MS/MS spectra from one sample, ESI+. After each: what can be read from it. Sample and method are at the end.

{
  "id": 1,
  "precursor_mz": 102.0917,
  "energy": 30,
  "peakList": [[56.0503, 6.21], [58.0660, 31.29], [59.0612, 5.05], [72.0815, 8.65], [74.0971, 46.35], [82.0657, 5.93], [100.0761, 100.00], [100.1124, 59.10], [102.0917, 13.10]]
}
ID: Ion formula C5H12NO+; adduct and structure open. The spectrum may be mixed. RT 1.3 min.

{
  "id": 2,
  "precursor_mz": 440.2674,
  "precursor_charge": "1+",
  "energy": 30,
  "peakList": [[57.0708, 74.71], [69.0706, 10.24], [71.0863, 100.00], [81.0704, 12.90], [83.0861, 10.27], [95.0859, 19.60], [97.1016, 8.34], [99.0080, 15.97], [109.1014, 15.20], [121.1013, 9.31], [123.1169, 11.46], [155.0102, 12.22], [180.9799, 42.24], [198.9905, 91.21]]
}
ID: [M+NH4]+ of C20H38O7S; best candidate, uncertain: Docusate, CCCCC(CC)COC(=O)CC(C(=O)OCC(CC)CCCC)S(=O)(=O)O. Estimated probability 0.55. RT 1.9 min.
Structure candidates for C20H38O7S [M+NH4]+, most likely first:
Docusate, CCCCC(CC)COC(=O)CC(C(=O)OCC(CC)CCCC)S(=O)(=O)O (55%)
1,4-di(octan-3-yloxy)-1,4-dioxobutane-2-sulfonic acid, CCCCCC(CC)OC(=O)CC(C(=O)OC(CC)CCCCC)S(=O)(=O)O (12%)
1,4-di(octan-2-yloxy)-1,4-dioxobutane-2-sulfonic acid, CCCCCCC(C)OC(=O)CC(C(=O)OC(C)CCCCCC)S(=O)(=O)O (6%)
1,4-bis(6-methylheptoxy)-1,4-dioxobutane-2-sulfonic acid, CC(C)CCCCCOC(=O)CC(C(=O)OCCCCCC(C)C)S(=O)(=O)O (4%)
CC(COC(=O)CC(C(=O)OCC(C)CC(C)(C)C)S(=O)(=O)O)CC(C)(C)C (4%)
none of these (19%)
Assigned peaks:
198.9905: C4H7O7S+
180.9799: C4H5O6S+
123.1169: C9H15+
121.1013: C9H13+
109.1014: C8H13+
99.0080: C4H3O3+
97.1016: C7H13+
95.0859: C7H11+
83.0861: C6H11+
81.0704: C6H9+
71.0863: C5H11+
69.0706: C5H9+
57.0708: C4H9+

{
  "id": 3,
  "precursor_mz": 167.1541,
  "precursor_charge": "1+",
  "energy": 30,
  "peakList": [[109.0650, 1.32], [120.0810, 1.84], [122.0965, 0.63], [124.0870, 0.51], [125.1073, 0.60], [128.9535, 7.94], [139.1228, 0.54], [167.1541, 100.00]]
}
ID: Ion formula C10H19N2+; adduct and structure open. This scan alone may not settle the call. RT 1.2 min.

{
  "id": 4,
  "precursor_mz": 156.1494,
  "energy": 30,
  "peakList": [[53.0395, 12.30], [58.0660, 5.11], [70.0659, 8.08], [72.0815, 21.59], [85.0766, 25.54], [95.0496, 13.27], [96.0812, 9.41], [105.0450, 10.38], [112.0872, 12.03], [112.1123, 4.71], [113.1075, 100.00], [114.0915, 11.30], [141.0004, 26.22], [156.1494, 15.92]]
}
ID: Best ion formula, uncertain: C8H18N3+. Estimated probability 0.80. RT 1.2 min.
Assigned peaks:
156.1494: C8H18N3+ (precursor)
113.1075: C6H13N2+
112.1123: C7H14N+
112.0872: C5H10N3+
96.0812: C6H10N+
85.0766: C4H9N2+
72.0815: C4H10N+
70.0659: C4H8N+
58.0660: C3H8N+
53.0395: C4H5+

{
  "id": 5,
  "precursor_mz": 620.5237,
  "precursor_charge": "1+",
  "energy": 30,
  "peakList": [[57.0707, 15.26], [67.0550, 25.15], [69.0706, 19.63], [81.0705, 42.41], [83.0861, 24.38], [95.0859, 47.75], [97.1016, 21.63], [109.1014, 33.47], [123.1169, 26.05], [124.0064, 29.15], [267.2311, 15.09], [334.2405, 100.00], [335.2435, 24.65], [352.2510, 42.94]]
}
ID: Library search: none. No formula scored well. Fragments with one fitting formula: 123.1169 C9H15+, 109.1014 C8H13+, 97.1016 C7H13+, 95.0859 C7H11+, 83.0861 C6H11+, 81.0705 C6H9+, 69.0706 C5H9+. RT 1.8 min.

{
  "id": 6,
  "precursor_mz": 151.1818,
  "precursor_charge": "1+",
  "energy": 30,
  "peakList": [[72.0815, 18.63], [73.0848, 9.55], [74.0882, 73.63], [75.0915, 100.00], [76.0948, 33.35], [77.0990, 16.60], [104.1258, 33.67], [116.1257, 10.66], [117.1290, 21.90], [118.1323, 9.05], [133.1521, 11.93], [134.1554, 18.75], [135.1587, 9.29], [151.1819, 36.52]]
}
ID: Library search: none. No formula scored well. Losses from the precursor: NH3 to 134.1554. RT 1.2 min.

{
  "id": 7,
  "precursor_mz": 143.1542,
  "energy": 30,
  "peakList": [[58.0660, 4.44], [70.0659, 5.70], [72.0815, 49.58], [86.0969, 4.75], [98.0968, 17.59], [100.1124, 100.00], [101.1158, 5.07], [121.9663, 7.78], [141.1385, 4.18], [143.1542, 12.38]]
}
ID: Ion C8H19N2+, likely [M+H]+ of C8H18N2; structure open. Estimated probability 0.75. RT 1.3 min.
Assigned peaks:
143.1542: C8H19N2+ (precursor)
100.1124: C6H14N+
98.0968: C6H12N+
86.0969: C5H12N+
72.0815: C4H10N+
70.0659: C4H8N+
58.0660: C3H8N+

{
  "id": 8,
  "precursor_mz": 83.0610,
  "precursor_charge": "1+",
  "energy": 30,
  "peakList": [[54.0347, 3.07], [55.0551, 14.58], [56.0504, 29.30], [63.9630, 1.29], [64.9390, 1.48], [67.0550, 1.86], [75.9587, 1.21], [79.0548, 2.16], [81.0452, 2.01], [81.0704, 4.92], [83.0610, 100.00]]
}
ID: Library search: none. No formula scored well. Losses from the precursor: HCN to 56.0504. Fragments with one fitting formula: 81.0452 C4H5N2+. RT 1.7 min.

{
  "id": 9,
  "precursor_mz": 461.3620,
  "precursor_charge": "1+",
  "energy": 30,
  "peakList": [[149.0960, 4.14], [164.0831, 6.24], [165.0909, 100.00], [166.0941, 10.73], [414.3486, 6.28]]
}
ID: Best ion formula, uncertain: C29H49O4+. Likely class: Prenol lipids. Estimated probability 0.69. RT 1.9 min.
Structure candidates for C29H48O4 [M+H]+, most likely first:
13'-carboxy-alpha-tocopherol, Cc1c(C)c2c(c(C)c1O)CCC(C)(CCCC(C)CCCC(C)CCCC(C)C(=O)O)O2 (30%)
none of these (70%)
Assigned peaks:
165.0909: C10H13O2+
149.0960: C10H13O+

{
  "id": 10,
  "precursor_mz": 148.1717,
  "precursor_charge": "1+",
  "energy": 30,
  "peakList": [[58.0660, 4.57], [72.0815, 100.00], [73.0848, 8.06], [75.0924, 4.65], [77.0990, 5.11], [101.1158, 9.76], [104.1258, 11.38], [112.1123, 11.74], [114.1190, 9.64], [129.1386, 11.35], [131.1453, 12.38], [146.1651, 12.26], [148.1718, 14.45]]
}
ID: Likely spermidine, NCCCCNCCCN (C7H19N3, [M+H]+). Likely class: Organonitrogen compounds. What was isolated is the M+2 isotope of that ion. Estimated probability 0.89. RT 1.1 min.

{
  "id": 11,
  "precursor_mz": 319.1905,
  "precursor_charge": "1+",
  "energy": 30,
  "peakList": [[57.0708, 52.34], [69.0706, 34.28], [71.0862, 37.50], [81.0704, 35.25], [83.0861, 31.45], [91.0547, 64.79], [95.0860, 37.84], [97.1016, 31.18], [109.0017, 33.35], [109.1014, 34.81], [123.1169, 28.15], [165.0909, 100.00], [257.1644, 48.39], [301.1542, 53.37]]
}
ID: Best ion formula, uncertain: C19H27O4+. Estimated probability 0.87. The spectrum may be mixed. RT 2.1 min.
Assigned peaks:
165.0909: C10H13O2+
123.1169: C9H15+
109.1014: C8H13+
97.1016: C7H13+
95.0860: C7H11+
91.0547: C7H7+
83.0861: C6H11+
81.0704: C6H9+
71.0862: C5H11+
69.0706: C5H9+
57.0708: C4H9+

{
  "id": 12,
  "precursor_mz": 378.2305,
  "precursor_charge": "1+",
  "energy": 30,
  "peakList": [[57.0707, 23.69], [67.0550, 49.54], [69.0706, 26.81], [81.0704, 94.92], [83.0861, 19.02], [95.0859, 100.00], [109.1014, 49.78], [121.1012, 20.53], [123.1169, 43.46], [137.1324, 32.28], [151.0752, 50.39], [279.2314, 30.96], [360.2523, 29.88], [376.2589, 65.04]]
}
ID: Ion C18H36NO5S+, likely [M+NH4]+ of C18H32O5S; structure open. Estimated probability 0.76. RT 2.0 min.
Assigned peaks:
279.2314: C18H31O2+
151.0752: C9H11O2+
137.1324: C10H17+
123.1169: C9H15+
121.1012: C9H13+
109.1014: C8H13+
95.0859: C7H11+
83.0861: C6H11+
81.0704: C6H9+
69.0706: C5H9+
67.0550: C5H7+
57.0707: C4H9+

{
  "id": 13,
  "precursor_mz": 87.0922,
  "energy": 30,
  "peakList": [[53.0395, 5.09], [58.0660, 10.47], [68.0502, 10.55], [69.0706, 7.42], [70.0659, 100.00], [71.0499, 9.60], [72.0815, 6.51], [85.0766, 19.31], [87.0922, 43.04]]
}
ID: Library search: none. No formula scored well. Losses from the precursor: NH3 to 70.0659. Fragments with one fitting formula: 85.0766 C4H9N2+, 72.0815 C4H10N+, 70.0659 C4H8N+. Commonly read as 70.0659 (proline immonium), though other structures fit. RT 1.2 min.

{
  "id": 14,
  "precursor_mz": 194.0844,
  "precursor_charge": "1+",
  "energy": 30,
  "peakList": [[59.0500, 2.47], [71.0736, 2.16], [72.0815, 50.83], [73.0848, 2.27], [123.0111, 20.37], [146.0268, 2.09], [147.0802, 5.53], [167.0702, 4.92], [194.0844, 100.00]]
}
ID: Best ion formula, uncertain: C7H16NO3S+. Estimated probability 0.77. RT 1.6 min.
Assigned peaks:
194.0844: C7H16NO3S+ (precursor)
146.0268: C5H8NO2S+
123.0111: C3H7O3S+
72.0815: C4H10N+
59.0500: C3H7O+

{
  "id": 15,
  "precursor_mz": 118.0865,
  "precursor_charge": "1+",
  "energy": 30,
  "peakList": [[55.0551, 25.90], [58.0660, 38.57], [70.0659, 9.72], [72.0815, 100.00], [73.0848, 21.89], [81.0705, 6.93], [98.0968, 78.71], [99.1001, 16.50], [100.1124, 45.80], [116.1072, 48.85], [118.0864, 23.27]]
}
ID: Ion formula C5H12NO2+; adduct and structure open. RT 1.0 min.

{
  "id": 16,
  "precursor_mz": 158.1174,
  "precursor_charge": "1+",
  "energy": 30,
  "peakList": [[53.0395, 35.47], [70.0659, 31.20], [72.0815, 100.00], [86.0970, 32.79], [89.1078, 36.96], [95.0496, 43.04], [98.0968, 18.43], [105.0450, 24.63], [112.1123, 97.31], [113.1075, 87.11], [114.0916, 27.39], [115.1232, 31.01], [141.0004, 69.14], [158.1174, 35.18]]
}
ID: Ion C8H16NO2+, likely [M+H]+ of C8H15NO2; structure open. Estimated probability 0.86. The spectrum may be mixed. RT 1.1 min.
Assigned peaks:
158.1174: C8H16NO2+ (precursor)
114.0916: C6H12NO+
112.1123: C7H14N+
98.0968: C6H12N+
95.0496: C6H7O+
86.0970: C5H12N+
72.0815: C4H10N+
70.0659: C4H8N+
53.0395: C4H5+

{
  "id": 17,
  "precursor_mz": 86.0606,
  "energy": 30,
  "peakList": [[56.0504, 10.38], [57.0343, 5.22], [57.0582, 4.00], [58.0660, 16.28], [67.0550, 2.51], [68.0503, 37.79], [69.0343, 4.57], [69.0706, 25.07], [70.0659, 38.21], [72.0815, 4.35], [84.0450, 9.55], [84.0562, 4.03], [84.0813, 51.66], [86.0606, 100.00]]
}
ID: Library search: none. No formula scored well. Losses from the precursor: H2O to 68.0503, CO to 58.0660. Fragments with one fitting formula: 84.0450 C4H6NO+. Commonly read as 84.0450 (glutamate or glutamine fragment), though other structures fit. The spectrum may be mixed. RT 1.3 min.

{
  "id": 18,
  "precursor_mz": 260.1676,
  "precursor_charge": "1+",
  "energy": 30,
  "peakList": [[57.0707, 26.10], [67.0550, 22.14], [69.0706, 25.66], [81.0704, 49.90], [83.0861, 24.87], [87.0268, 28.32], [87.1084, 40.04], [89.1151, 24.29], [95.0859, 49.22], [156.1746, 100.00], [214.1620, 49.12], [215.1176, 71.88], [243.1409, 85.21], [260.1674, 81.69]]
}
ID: Best ion formula, uncertain: C13H26NO2S+. Estimated probability 0.66. RT 2.0 min.
Structure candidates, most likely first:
4-hydroxy-5-methyl-5-octylthiophen-2-one, CCCCCCCCC1(C)SC(=O)C=C1O as [M+NH4]+ (14%)
2-nonyl-1,3-thiazolidine-4-carboxylic acid, CCCCCCCCCC1NC(C(=O)O)CS1 as [M+H]+ (8%)
none of these (78%)
Assigned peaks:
260.1674: C13H26NO2S+ (precursor)
243.1409: C13H23O2S+
214.1620: C12H24NS+
156.1746: C10H22N+
95.0859: C7H11+
87.0268: C4H7S+
83.0861: C6H11+
81.0704: C6H9+
69.0706: C5H9+
67.0550: C5H7+
57.0707: C4H9+

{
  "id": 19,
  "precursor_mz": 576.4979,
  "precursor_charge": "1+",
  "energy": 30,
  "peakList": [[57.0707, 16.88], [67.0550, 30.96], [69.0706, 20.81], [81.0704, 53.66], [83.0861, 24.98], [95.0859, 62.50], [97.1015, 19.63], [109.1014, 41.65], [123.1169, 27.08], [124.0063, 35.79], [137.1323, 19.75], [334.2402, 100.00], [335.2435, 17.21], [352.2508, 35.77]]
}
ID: Ion C36H66NO4+, likely [M+NH4]+ of C36H62O4; structure open. Estimated probability 0.76. RT 2.0 min.
Assigned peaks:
137.1323: C10H17+
123.1169: C9H15+
109.1014: C8H13+
97.1015: C7H13+
95.0859: C7H11+
83.0861: C6H11+
81.0704: C6H9+
69.0706: C5H9+
67.0550: C5H7+
57.0707: C4H9+

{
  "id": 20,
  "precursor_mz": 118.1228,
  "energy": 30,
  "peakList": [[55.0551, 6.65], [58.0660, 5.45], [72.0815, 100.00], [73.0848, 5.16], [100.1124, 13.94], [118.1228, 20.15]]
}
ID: [M+H]+ of C6H15NO; a weak lead is N,N-Diethylethanolamine, CCN(CC)CCO or something close to it. Likely class: Organonitrogen compounds. Estimated probability 0.66. The spectrum may be mixed. RT 1.6 min.
Structure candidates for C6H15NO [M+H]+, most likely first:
N,N-Diethylethanolamine, CCN(CC)CCO (39%)
none of these (61%)
Assigned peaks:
118.1228: C6H16NO+ (precursor)
100.1124: C6H14N+
72.0815: C4H10N+
58.0660: C3H8N+
55.0551: C4H7+

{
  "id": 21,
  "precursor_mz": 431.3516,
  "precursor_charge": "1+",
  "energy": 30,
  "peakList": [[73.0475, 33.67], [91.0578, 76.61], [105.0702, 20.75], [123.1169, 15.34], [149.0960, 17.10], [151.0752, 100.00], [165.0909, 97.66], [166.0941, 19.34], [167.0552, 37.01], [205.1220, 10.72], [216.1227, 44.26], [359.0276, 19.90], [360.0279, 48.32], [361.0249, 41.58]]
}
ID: Best ion formula, uncertain: C28H47O3+. This spectrum alone may not be enough to confirm it. Much of the strong signal is not assigned to this ion. The spectrum may be mixed. RT 2.1 min.

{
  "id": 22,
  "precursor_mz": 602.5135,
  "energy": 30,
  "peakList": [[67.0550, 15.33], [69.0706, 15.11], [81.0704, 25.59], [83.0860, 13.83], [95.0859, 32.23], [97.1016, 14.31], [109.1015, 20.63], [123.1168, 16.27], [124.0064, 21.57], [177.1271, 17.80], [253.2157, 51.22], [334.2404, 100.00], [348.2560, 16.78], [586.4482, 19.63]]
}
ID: Ion formula C38H68NO4+; adduct and structure open. This ion alone may not settle the call. Estimated probability 0.96. RT 1.8 min.
Assigned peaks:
253.2157: C16H29O2+
177.1271: C12H17O+
123.1168: C9H15+
109.1015: C8H13+
97.1016: C7H13+
95.0859: C7H11+
83.0860: C6H11+
81.0704: C6H9+
69.0706: C5H9+
67.0550: C5H7+

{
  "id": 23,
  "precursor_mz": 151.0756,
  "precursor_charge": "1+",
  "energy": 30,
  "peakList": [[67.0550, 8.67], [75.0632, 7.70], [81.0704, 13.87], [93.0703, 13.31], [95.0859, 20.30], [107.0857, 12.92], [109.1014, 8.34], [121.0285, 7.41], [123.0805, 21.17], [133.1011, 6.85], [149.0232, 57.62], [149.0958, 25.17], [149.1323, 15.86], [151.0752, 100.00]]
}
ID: Ion formula C9H11O2+; adduct and structure open. Possibly formed in the source. RT 1.9 min.

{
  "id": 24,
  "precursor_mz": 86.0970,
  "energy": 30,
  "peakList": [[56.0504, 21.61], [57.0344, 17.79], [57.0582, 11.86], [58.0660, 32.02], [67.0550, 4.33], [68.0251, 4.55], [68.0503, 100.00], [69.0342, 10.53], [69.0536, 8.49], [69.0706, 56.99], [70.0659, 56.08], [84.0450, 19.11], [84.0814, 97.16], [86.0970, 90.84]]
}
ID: Ion C5H12N+, likely [M+H]+ of C5H11N; structure open. RT 1.7 min.

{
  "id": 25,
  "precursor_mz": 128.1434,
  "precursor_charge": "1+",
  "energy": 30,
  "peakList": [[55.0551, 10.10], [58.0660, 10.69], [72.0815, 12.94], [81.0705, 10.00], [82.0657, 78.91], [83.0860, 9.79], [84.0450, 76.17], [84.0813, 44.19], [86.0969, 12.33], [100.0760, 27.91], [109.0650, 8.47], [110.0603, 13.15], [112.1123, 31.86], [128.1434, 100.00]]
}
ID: Ion C8H18N+, likely [M+H]+ of C8H17N; structure open. The spectrum may be mixed. RT 1.1 min.

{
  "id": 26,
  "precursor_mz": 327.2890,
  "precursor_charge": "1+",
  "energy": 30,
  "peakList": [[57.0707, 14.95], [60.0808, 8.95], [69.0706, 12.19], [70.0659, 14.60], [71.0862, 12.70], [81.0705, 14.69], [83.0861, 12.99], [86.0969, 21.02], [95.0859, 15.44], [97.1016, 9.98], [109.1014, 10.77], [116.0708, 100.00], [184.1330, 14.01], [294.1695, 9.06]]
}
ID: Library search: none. No formula scored well. Fragments with one fitting formula: 116.0708 C5H10NO2+, 109.1014 C8H13+, 97.1016 C7H13+, 95.0859 C7H11+, 86.0969 C5H12N+, 83.0861 C6H11+, 81.0705 C6H9+, 71.0862 C5H11+, 70.0659 C4H8N+, 69.0706 C5H9+, 60.0808 C3H10N+. Commonly read as 86.0969 (leucine or isoleucine immonium), though other structures fit. RT 2.0 min.

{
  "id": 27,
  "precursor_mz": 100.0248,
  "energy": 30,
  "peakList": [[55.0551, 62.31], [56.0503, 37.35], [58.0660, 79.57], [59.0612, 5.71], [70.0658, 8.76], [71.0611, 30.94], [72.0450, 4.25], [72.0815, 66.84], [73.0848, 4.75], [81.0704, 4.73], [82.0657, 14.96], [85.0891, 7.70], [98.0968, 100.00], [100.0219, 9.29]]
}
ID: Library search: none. No formula scored well. The spectrum may be mixed. RT 1.0 min.

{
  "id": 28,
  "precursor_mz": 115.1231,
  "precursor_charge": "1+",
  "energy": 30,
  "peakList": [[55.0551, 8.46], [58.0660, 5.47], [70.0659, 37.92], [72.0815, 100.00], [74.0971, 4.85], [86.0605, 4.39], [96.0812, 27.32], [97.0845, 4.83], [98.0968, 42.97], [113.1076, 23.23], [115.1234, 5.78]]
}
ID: Ion C6H15N2+, likely [M+H]+ of C6H14N2; structure open. Estimated probability 0.78. RT 1.0 min.
Assigned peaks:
115.1234: C6H15N2+ (precursor)
98.0968: C6H12N+
74.0971: C4H12N+
72.0815: C4H10N+
70.0659: C4H8N+
58.0660: C3H8N+
55.0551: C4H7+

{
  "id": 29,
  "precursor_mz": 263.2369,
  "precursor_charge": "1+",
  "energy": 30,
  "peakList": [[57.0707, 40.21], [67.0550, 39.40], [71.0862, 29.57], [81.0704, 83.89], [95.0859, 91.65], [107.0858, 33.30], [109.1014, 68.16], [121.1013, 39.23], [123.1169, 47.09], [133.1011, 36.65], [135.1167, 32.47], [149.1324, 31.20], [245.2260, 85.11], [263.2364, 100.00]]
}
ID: Ion formula C18H31O+; adduct and structure open. Likely class: Fatty Acyls. Estimated probability 1.00. RT 1.9 min.
Assigned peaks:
263.2364: C18H31O+ (precursor)
245.2260: C18H29+
149.1324: C11H17+
135.1167: C10H15+
133.1011: C10H13+
123.1169: C9H15+
121.1013: C9H13+
109.1014: C8H13+
107.0858: C8H11+
95.0859: C7H11+
81.0704: C6H9+
71.0862: C5H11+
67.0550: C5H7+
57.0707: C4H9+

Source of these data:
Organism: Mus musculus gut microbiota
Mass spectrometer: Thermo Q Exactive Orbitrap
This injection: treatment: 13C-inulin; material: culture medium of fecal microbiota; dose: 4 g/L; time: 24 h; method: HILIC positive mode; matrix: Media
Project: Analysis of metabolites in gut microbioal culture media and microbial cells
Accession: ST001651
